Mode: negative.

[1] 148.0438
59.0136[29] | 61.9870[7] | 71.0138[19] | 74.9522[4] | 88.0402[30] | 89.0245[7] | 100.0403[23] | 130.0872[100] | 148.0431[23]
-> Precursor loses CH4S to 100.0403. Fragments with one fitting formula: 100.0403 C4H6NO2-, 88.0402 C3H6NO2-, 71.0138 C3H3O2-, 59.0136 C2H3O2-. Retention time: 7.5 min. CE 40.

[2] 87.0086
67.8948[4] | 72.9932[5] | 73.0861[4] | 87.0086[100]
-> Ion formula probably C3H3O3-. Retention time: 7.0 min. CE 40.

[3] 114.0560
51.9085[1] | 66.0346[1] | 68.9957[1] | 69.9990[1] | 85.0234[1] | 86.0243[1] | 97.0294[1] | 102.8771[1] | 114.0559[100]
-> C5H8NO2-; most likely C5H9NO2 as [M-H]-. No structure assigned. Retention time: 7.5 min. CE 40.

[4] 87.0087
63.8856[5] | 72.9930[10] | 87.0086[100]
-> Ion formula probably C3H3O3-. A better scan would help confirm this. Retention time: 6.8 min. CE 40.
Peak assignments: 72.9930 C2HO3- (CH2 lost) | 87.0086 C3H3O3- precursor
Chance of each structure for C3H4O3 [M-H]-: Glycidic acid, O=C(O)C1CO1 0.20 | 2,3-dihydroxycyclopropan-1-one, O=C1C(O)C1O 0.04 | none of these 0.76

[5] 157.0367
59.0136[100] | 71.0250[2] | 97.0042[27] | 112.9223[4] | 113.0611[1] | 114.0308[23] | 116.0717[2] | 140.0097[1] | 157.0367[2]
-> [M-H]- of C4H6N4O3, probably Allantoin, NC(=O)NC1N=C(O)N=C1O. The spectrum may be mixed. Retention time: 6.7 min. CE 40.
Peak assignments: 59.0136 C2H3O2- (C2H2N4O lost) | 97.0042 C3HN2O2- (CH4N2O lost) | 114.0308 C3H4N3O2- (HNCO lost) | 157.0367 C4H5N4O3- precursor
Chance of each structure for C4H6N4O3 [M-H]-: Allantoin, NC(=O)NC1N=C(O)N=C1O 0.80 | (5-hydroxy-2-oxo-1H-imidazol-3-yl)urea, NC(=O)Nn1cc(O)[nH]c1=O 0.03 | none of these 0.17

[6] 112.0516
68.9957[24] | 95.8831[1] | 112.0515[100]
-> Ion formula probably C4H6N3O-. A better scan would help confirm this. Retention time: 7.5 min. CE 40.

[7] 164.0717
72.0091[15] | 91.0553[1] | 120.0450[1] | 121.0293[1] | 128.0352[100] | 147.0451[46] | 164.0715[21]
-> Phenylalanine, NC(Cc1ccccc1)C(=O)O; C9H11NO2, [M-H]-. No standard was run. Some main peaks are unassigned, so the spectrum may be mixed. Retention time: 6.9 min. CE 40.

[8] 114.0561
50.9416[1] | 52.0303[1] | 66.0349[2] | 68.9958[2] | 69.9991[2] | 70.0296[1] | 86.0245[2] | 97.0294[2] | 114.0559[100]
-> The ion is C5H8NO2-. Retention time: 7.3 min. CE 40.
Peak assignments: 66.0349 C4H4N- (CH4O2 lost) | 70.0296 C3H4NO- (C2H4O lost) | 86.0245 C3H4NO2- (C2H4 lost) | 97.0294 C5H5O2- (NH3 lost) | 114.0559 C5H8NO2- precursor

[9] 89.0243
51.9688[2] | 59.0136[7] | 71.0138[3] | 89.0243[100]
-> C3H5O3-; most likely C3H6O3 as [M-H]-. No structure assigned. Retention time: 7.1 min. CE 40.
Peak assignments: 59.0136 C2H3O2- (CH2O lost) | 71.0138 C3H3O2- (H2O lost) | 89.0243 C3H5O3- precursor
Chance of each structure for C3H6O3 [M-H]-: cyclopropane-1,1,2-triol, OC1CC1(O)O 0.28 | 3-(hydroxymethyl)oxiran-2-ol, OCC1OC1O 0.12 | Dihydroxyacetone, O=C(CO)CO 0.10 | none of these 0.50

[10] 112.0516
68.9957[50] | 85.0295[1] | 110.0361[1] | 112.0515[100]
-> Ion formula probably C4H6N3O-. Retention time: 7.4 min. CE 40.

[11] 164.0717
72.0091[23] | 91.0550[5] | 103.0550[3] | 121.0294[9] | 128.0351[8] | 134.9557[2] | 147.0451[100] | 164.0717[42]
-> Tentatively Phenylalanine, NC(Cc1ccccc1)C(=O)O (C9H11NO2, [M-H]-). Retention time: 7.1 min. CE 40.
Peak assignments: 72.0091 C2H2NO2- (C7H8 lost) | 91.0550 C7H7- (C2H3NO2 lost) | 121.0294 C7H5O2- (C2H5N lost) | 147.0451 C9H7O2- (NH3 lost) | 164.0717 C9H10NO2- precursor
Chance of each structure for C9H11NO2 [M-H]-: Phenylalanine, NC(Cc1ccccc1)C(=O)O 0.66 | none of these 0.34

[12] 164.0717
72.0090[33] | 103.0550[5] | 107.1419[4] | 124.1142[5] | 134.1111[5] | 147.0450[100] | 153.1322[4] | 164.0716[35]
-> Tentatively Phenylalanine, NC(Cc1ccccc1)C(=O)O (C9H11NO2, [M-H]-). Retention time: 7.5 min. CE 40.
Peak assignments: 72.0090 C2H2NO2- (C7H8 lost) | 103.0550 C8H7- (CH3NO2 lost) | 147.0450 C9H7O2- (NH3 lost) | 164.0716 C9H10NO2- precursor
Chance of each structure for C9H11NO2 [M-H]-: Phenylalanine, NC(Cc1ccccc1)C(=O)O 0.66 | none of these 0.34

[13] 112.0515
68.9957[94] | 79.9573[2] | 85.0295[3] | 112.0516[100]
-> Ion formula probably C4H6N3O-. A better scan would help confirm this. Retention time: 6.9 min. CE 40.

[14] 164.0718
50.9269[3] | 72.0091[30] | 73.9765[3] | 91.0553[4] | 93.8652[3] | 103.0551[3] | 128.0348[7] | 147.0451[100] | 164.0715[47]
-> Tentatively Phenylalanine, NC(Cc1ccccc1)C(=O)O (C9H11NO2, [M-H]-). Retention time: 6.7 min. CE 40.
Peak assignments: 72.0091 C2H2NO2- (C7H8 lost) | 91.0553 C7H7- (C2H3NO2 lost) | 147.0451 C9H7O2- (NH3 lost) | 164.0715 C9H10NO2- precursor
Chance of each structure for C9H11NO2 [M-H]-: Phenylalanine, NC(Cc1ccccc1)C(=O)O 0.66 | none of these 0.34

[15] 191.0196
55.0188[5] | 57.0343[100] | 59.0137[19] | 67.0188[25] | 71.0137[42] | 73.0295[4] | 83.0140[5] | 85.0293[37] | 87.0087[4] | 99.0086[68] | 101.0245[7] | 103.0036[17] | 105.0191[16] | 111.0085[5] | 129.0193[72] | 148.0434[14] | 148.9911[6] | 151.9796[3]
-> Tentatively Citric acid, O=C(O)CC(O)(CC(=O)O)C(=O)O (C6H8O7, [M-H]-). Retention time: 7.3 min. CE 40.
Peak assignments: 55.0188 C3H3O- | 57.0343 C3H5O- | 59.0137 C2H3O2- | 67.0188 C4H3O- | 71.0137 C3H3O2- | 73.0295 C3H5O2- | 83.0140 C4H3O2- | 85.0293 C4H5O2- | 87.0087 C3H3O3- | 99.0086 C4H3O3- (C2H4O4 lost) | 101.0245 C4H5O3- (C2H2O4 lost) | 103.0036 C3H3O4- (C3H4O3 lost) | 105.0191 C3H5O4- (C3H2O3 lost) | 111.0085 C5H3O3- (CH4O4 lost) | 129.0193 C5H5O4- (CH2O3 lost)
Chance of each structure for C6H8O7 [M-H]-: Citric acid, O=C(O)CC(O)(CC(=O)O)C(=O)O 0.64 | Glucaro-1,4-lactone, O=C1OC(C(O)C(=O)O)C(O)C1O 0.05 | none of these 0.31

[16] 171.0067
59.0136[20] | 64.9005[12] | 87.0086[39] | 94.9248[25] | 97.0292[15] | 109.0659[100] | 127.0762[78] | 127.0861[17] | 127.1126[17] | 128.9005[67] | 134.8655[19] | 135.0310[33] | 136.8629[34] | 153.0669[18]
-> Precursor loses HCl to 135.0310. Fragments with one fitting formula: 135.0310 C5H3N4O-, 59.0136 C2H3O2-. Retention time: 6.8 min. CE 40.

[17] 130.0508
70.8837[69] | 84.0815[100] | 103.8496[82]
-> Ion formula probably C5H8NO3-. The spectrum may be mixed. Retention time: 7.4 min. CE 40.

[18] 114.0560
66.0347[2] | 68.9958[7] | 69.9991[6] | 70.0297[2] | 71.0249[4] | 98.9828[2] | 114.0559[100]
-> The ion is C5H8NO2-. Retention time: 6.9 min. CE 40.

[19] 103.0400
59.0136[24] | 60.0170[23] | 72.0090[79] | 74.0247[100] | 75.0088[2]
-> The ion is C4H7O3-. Some main peaks are unassigned, so the spectrum may be mixed. Retention time: 7.4 min. CE 40.

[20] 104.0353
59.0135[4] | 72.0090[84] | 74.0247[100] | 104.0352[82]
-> Tentatively SERINE, NC(CO)C(=O)O or a related isomer (C3H7NO3, [M-H]-). Retention time: 6.8 min. CE 40.
Peak assignments: 72.0090 C2H2NO2- (CH4O lost) | 74.0247 C2H4NO2- (CH2O lost) | 104.0352 C3H6NO3- precursor
Chance of each structure for C3H7NO3 [M-H]-: SERINE, NC(CO)C(=O)O 0.44 | none of these 0.56

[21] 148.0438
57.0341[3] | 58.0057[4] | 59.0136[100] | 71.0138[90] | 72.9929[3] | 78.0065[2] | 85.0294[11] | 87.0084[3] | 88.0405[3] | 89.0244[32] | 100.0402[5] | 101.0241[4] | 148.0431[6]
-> Fragments with one fitting formula: 100.0402 C4H6NO2-, 85.0294 C4H5O2-, 71.0138 C3H3O2-, 59.0136 C2H3O2-. Retention time: 6.8 min. CE 40.

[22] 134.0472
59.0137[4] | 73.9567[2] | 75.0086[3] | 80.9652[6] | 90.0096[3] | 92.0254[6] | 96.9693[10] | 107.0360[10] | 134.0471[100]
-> The ion is C5H4N5-. Retention time: 6.8 min. CE 40.

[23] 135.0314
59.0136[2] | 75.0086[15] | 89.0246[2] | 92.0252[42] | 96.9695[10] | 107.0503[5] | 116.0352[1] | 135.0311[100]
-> Precursor loses HNCO to 92.0252. Fragments with one fitting formula: 92.0252 C4H2N3-, 75.0086 C2H3O3-. The spectrum may be mixed. Retention time: 7.0 min. CE 40.

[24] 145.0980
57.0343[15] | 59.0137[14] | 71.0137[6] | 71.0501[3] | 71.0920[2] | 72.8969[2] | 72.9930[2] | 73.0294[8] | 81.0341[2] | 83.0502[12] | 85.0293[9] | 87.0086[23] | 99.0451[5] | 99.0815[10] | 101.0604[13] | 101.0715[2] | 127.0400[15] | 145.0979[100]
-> The ion is C6H13N2O2-. The spectrum may be mixed. Retention time: 6.6 min. CE 40.
Peak assignments: 57.0343 C3H5O- (C3H8N2O lost) | 59.0137 C2H3O2- (C4H10N2 lost) | 71.0137 C3H3O2- (C3H10N2 lost) | 71.0501 C4H7O- (C2H6N2O lost) | 73.0294 C3H5O2- (C3H8N2 lost) | 81.0341 C5H5O- (CH8N2O lost) | 83.0502 C5H7O- (CH6N2O lost) | 85.0293 C4H5O2- (C2H8N2 lost) | 99.0451 C5H7O2- (CH6N2 lost) | 101.0604 C5H9O2- (CH4N2 lost) | 101.0715 C4H9N2O- (C2H4O lost) | 145.0979 C6H13N2O2- precursor

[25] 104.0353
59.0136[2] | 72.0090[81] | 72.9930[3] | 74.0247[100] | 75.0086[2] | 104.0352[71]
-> Tentatively SERINE, NC(CO)C(=O)O or a related isomer (C3H7NO3, [M-H]-). Class: Carboxylic acids and derivatives. Retention time: 7.0 min. CE 40.
Peak assignments: 72.0090 C2H2NO2- (CH4O lost) | 74.0247 C2H4NO2- (CH2O lost) | 104.0352 C3H6NO3- precursor
Chance of each structure for C3H7NO3 [M-H]-: SERINE, NC(CO)C(=O)O 0.44 | none of these 0.56

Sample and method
Organism listed for the study: Homo sapiens
Acquired on: Thermo Q Exactive Plus Orbitrap
This injection: material: Brain; chromatography: HILIC; Water''s Xbridge amide (100 x 3mm, 3.5 um)
Title: Title: Myeloid cell-derived creatine in the hypoxic niche promotes glioblastoma growth
